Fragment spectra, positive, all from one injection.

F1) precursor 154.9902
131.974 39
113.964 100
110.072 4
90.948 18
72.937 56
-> Reads as inorganic or metal-containing ion. It comes off at 3.2 min.

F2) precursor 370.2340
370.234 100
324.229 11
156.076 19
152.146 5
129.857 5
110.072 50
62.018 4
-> Best ion formula, uncertain: C18H32N3O5+. It comes off at 2.6 min.
Fragment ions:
m/z 110.072 C5H8N3+
m/z 156.076 C6H10N3O2+
m/z 324.229 C17H30N3O3+
m/z 370.234 C18H32N3O5+ precursor

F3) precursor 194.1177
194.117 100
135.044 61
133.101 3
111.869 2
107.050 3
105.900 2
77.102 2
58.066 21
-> Tentatively (4-carboxyphenyl)methyl-trimethylazanium, C[N+](C)(C)Cc1ccc(C(=O)O)cc1 (C11H16NO2, [M]+). It comes off at 2.7 min.
Fragment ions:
m/z 58.066 C3H8N+
m/z 107.050 C7H7O+
m/z 133.101 C10H13+
m/z 135.044 C8H7O2+
m/z 194.117 C11H16NO2+ precursor
Chance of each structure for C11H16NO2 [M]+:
(4-carboxyphenyl)methyl-trimethylazanium, C[N+](C)(C)Cc1ccc(C(=O)O)cc1, p=0.58
(3-carboxyphenyl)methyl-trimethylazanium, C[N+](C)(C)Cc1cccc(C(=O)O)c1, p=0.06
none of these, p=0.36

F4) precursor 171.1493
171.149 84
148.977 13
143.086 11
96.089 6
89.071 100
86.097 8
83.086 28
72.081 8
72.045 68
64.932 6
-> Likely formula C9H18N2O ([M+H]+, ion C9H19N2O+). It comes off at 2.8 min.
Fragment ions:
m/z 72.045 C3H6NO+
m/z 72.081 C4H10N+
m/z 83.086 C6H11+
m/z 86.097 C5H12N+
m/z 89.071 C3H9N2O+
m/z 171.149 C9H19N2O+ precursor
Chance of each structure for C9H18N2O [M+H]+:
3-Cyclohexyl-1,1-dimethylurea, CN(C)C(=O)NC1CCCCC1, p=0.27
none of these, p=0.73

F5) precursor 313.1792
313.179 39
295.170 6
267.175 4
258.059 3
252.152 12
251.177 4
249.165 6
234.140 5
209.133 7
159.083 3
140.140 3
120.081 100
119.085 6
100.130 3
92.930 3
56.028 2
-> Fragments with one fitting formula: 120.081 C8H10N+, 119.085 C9H11+. No confident formula. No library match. It comes off at 2.9 min.

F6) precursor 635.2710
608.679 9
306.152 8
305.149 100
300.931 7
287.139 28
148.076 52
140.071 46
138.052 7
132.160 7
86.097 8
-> Fragments with one fitting formula: 140.071 C7H10NO2+, 86.097 C5H12N+. No confident formula. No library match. It comes off at 3.1 min.

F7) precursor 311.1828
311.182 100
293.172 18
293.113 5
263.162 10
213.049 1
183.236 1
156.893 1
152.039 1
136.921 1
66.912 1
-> Best ion formula, uncertain: C15H28NaO5+. It comes off at 2.6 min.
Fragment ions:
m/z 263.162 C14H24NaO3+
m/z 293.172 C15H26NaO4+
m/z 311.182 C15H28NaO5+ precursor

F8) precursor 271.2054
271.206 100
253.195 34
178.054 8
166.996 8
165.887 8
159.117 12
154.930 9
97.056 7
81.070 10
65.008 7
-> The ion is C19H27O+. It comes off at 2.9 min.
Fragment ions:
m/z 81.070 C6H9+
m/z 159.117 C12H15+
m/z 253.195 C19H25+
m/z 271.206 C19H27O+ precursor
Chance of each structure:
Dehydroepiandrosterone, CC12CCC3C(CC=C4CC(O)CCC43C)C1CCC2=O as [M+H-H2O]+, p=0.30
C=C1CCC2C(=CCC3C2CCC2(C)C(=O)CCC32)C1 as [M+H]+, p=0.11
Androsta-3,5-dien-17-one, CC12CCC3C(CC=C4C=CCCC43C)C1CCC2=O as [M+H]+, p=0.07
none of these, p=0.52

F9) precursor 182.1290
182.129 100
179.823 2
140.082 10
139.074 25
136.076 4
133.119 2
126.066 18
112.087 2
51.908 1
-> Best ion formula, uncertain: C9H16N3O+. It comes off at 2.6 min.
Fragment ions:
m/z 112.087 C5H10N3+
m/z 126.066 C5H8N3O+
m/z 136.076 C8H10NO+
m/z 139.074 C6H9N3O+•
m/z 140.082 C6H10N3O+
m/z 182.129 C9H16N3O+ precursor

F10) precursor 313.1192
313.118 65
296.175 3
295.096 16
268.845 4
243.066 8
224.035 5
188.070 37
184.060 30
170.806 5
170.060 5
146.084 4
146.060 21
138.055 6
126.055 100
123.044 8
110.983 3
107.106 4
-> Likely formula C17H16N2O4 ([M+H]+, ion C17H17N2O4+). It comes off at 2.7 min.
Fragment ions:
m/z 123.044 C7H7O2+
m/z 126.055 C6H8NO2+
m/z 138.055 C7H8NO2+
m/z 146.060 C9H8NO+
m/z 170.060 C11H8NO+
m/z 184.060 C8H10NO4+
m/z 188.070 C11H10NO2+
m/z 243.066 C14H11O4+
m/z 313.118 C17H17N2O4+ precursor
Chance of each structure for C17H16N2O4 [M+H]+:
Calipyridone C, Cc1cc(O)cc(=O)n1C(Cc1c[nH]c2ccccc12)C(=O)O, p=0.18
2-(2,6-dihydroxyanilino)-3-(1H-indol-3-yl)propanoic acid, O=C(O)C(Cc1c[nH]c2ccccc12)Nc1c(O)cccc1O, p=0.06
Cc1ccc(C(=O)NC(Cc2c[nH]c3ccccc23)C(=O)O)o1, p=0.05
none of these, p=0.71

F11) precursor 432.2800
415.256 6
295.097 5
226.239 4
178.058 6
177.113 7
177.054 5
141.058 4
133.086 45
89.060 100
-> [M+NH4]+ of C18H38O10, probably Nonaethylene glycol, OCCOCCOCCOCCOCCOCCOCCOCCOCCO. It comes off at 2.6 min.
Fragment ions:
m/z 89.060 C4H9O2+ from *CCOCCO
m/z 133.086 C6H13O3+ from *CCOCCOCCO
m/z 177.054 C10H9O3+
m/z 177.113 C8H17O4+ from *CCOCCOCCOCCO
m/z 415.256 C18H39O10+
Chance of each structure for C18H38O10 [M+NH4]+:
Nonaethylene glycol, OCCOCCOCCOCCOCCOCCOCCOCCOCCO, p=0.86
none of these, p=0.14

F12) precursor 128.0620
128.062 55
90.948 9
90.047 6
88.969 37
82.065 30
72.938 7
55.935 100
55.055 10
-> Reads as inorganic or metal-containing ion. This scan alone may not settle the call. It comes off at 2.7 min.

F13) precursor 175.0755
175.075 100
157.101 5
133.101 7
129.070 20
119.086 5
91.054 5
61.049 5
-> Likely formula C11H10O2 ([M+H]+, ion C11H11O2+). It comes off at 2.5 min.
Fragment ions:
m/z 91.054 C7H7+
m/z 119.086 C9H11+
m/z 129.070 C10H9+
m/z 175.075 C11H11O2+ precursor
Chance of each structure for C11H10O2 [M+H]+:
5,7-dimethyl-3-methylidene-2-benzofuran-1-one, C=C1OC(=O)c2c(C)cc(C)cc21, p=0.11
1,3a,4,8b-tetrahydroindeno[2,1-b]furan-2-one, O=C1CC2c3ccccc3CC2O1, p=0.08
5,7-dimethylchromen-2-one, Cc1cc(C)c2ccc(=O)oc2c1, p=0.06
none of these, p=0.75

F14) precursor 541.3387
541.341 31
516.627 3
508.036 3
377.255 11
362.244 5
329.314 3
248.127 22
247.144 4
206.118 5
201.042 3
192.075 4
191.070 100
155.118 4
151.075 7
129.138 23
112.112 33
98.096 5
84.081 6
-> Likely formula C30H44N4O5 ([M+H]+, ion C30H45N4O5+). It comes off at 2.5 min.
Fragment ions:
m/z 84.081 C5H10N+
m/z 98.096 C6H12N+
m/z 112.112 C7H14N+
m/z 129.138 C7H17N2+
m/z 151.075 C9H11O2+
m/z 155.118 C8H15N2O+
m/z 191.070 C11H11O3+
m/z 206.118 C12H16NO2+
m/z 248.127 C14H18NO3+
m/z 362.244 C20H32N3O3+
m/z 377.255 C20H33N4O3+
m/z 541.341 C30H45N4O5+ precursor

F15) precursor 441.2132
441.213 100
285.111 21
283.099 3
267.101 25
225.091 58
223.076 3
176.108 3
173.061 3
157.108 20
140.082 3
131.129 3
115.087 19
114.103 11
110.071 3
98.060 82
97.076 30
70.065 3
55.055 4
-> Likely formula C23H28N4O5 ([M+H]+, ion C23H29N4O5+). It comes off at 3.0 min.
Fragment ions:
m/z 55.055 C4H7+
m/z 70.065 C4H8N+
m/z 97.076 C5H9N2+
m/z 98.060 C5H8NO+
m/z 110.071 C5H8N3+
m/z 114.103 C5H12N3+
m/z 115.087 C5H11N2O+
m/z 157.108 C6H13N4O+
m/z 225.091 C15H13O2+
m/z 441.213 C23H29N4O5+ precursor
Chance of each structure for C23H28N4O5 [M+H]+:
N=C(N)NCCCCNC(=O)C1c2cc(CCC(=O)O)ccc2OC1c1ccc(O)cc1 (in silico), p=0.13
N=C(N)NCCCCNC(=O)C1C(c2ccc(O)cc2)C(C(=O)O)C1c1ccc(O)cc1 (in silico), p=0.03
none of these, p=0.84

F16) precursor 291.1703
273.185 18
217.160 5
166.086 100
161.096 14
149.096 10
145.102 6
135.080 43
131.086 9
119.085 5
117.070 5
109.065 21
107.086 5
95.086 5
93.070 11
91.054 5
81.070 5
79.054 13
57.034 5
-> Best ion formula, uncertain: C16H23N2O3+. It comes off at 3.0 min.
Fragment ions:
m/z 57.034 C3H5O+
m/z 79.054 C6H7+
m/z 81.070 C6H9+
m/z 91.054 C7H7+
m/z 93.070 C7H9+
m/z 95.086 C7H11+
m/z 107.086 C8H11+
m/z 109.065 C7H9O+
m/z 117.070 C9H9+
m/z 119.085 C9H11+
m/z 131.086 C10H11+
m/z 135.080 C9H11O+
m/z 145.102 C11H13+
m/z 149.096 C10H13O+
m/z 161.096 C11H13O+
m/z 166.086 C9H12NO2+
m/z 217.160 C15H21O+

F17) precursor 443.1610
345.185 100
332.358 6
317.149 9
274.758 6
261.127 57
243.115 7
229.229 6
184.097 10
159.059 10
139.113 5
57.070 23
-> Likely formula C16H31N2O8PS ([M+H]+, ion C16H32N2O8PS+). Likely class: Carboxylic acids and derivatives. It comes off at 3.2 min.
Fragment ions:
m/z 57.070 C4H9+
m/z 159.059 C6H11N2OS+
m/z 184.097 C9H14NO3+
m/z 229.229 C13H29N2O+
m/z 243.115 C12H20O3P+
m/z 261.127 C11H21N2O3S+
m/z 345.185 C16H29N2O4S+

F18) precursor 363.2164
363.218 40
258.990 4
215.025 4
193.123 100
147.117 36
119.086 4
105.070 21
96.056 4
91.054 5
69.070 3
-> Likely formula C21H30O5 ([M+H]+, ion C21H31O5+). It comes off at 3.1 min.
Fragment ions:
m/z 91.054 C7H7+
m/z 105.070 C8H9+
m/z 119.086 C9H11+
m/z 147.117 C11H15+
m/z 193.123 C12H17O2+
m/z 363.218 C21H31O5+ precursor

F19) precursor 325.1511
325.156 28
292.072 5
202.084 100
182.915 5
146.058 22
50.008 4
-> Best ion formula, uncertain: C17H22N2NaO3+. This scan alone may not settle the call. It comes off at 3.2 min.
Fragment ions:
m/z 146.058 C7H9NNaO+
m/z 202.084 C10H13NNaO2+
m/z 325.156 C17H22N2NaO3+ precursor

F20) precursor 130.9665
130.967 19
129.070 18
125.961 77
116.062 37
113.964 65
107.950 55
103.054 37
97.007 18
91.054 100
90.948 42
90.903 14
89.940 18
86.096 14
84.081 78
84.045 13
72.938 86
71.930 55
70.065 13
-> Reads as inorganic or metal-containing ion. It comes off at 2.8 min.

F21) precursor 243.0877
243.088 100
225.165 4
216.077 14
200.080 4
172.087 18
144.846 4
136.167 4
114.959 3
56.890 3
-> [M+H]+ of C12H10N4O2, probably lumichrome, Cc1cc2nc3[nH]c(=O)[nH]c(=O)c3nc2cc1C. This scan alone may not settle the call. It comes off at 3.2 min.
Fragment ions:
m/z 172.087 C10H10N3+
m/z 216.077 C11H10N3O2+
m/z 243.088 C12H11N4O2+ precursor
Chance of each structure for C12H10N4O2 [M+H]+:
lumichrome, Cc1cc2nc3[nH]c(=O)[nH]c(=O)c3nc2cc1C, p=0.88
none of these, p=0.12

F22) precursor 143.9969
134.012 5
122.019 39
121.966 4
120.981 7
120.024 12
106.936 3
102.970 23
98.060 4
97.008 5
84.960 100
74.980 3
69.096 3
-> Reads as inorganic or metal-containing ion. This scan alone may not settle the call. It comes off at 3.0 min.

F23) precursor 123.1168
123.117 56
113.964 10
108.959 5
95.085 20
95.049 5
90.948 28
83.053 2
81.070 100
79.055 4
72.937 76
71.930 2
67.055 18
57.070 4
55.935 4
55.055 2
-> The ion is C9H15+. This scan alone may not settle the call. It comes off at 2.4 min.
Fragment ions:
m/z 57.070 C4H9+
m/z 67.055 C5H7+
m/z 81.070 C6H9+
m/z 95.085 C7H11+
m/z 123.117 C9H15+ precursor

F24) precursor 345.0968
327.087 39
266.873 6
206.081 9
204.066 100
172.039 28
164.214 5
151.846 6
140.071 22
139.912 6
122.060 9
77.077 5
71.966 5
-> The ion is C18H17O7+. This scan alone may not settle the call. Much of the strong signal is not assigned to this ion. It comes off at 2.7 min.

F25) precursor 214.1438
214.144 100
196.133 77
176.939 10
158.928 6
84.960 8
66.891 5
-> Likely formula C11H19NO3 ([M+H]+, ion C11H20NO3+). It comes off at 2.6 min.
Fragment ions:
m/z 196.133 C11H18NO2+
m/z 214.144 C11H20NO3+ precursor

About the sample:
Species: Mus musculus
Acquired on: Q Exactive
Preparation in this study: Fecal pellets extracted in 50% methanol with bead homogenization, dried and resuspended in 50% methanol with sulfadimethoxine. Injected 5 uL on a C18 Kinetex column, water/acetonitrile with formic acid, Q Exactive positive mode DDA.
Setting: chronic disruption of rhythms
Latitude and longitude as deposited: 40.10 N, 107.25 W
Treatment: vehicle (borate-buffered saline)
Strain: C57BL/6N
Time: day 62
Social defeat: SHC
Material: feces
Method: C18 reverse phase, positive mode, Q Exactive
Dataset: ONR Primary - Stool
